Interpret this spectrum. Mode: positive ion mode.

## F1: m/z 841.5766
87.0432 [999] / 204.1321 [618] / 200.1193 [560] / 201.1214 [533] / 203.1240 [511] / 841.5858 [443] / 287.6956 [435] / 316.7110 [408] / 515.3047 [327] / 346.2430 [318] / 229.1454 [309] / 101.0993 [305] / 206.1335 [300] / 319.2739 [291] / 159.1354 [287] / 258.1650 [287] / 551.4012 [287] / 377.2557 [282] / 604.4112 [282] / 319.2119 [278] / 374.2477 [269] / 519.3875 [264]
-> By mass alone: 87.0432 C4H7O2+. Retention 11.2 min.

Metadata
Sample origin: Mus musculus
MS platform: maXis
Preparation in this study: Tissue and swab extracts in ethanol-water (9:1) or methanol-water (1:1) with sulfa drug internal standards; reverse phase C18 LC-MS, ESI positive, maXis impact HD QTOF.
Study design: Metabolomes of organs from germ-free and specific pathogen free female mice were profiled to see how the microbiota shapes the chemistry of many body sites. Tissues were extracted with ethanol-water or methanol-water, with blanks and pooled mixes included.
Extract: ethanol-water (9:1)
Method: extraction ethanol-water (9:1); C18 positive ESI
Sex: female
Health: healthy
Genotype: germ free
Study: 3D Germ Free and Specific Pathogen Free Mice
Keywords: mouse
Accession: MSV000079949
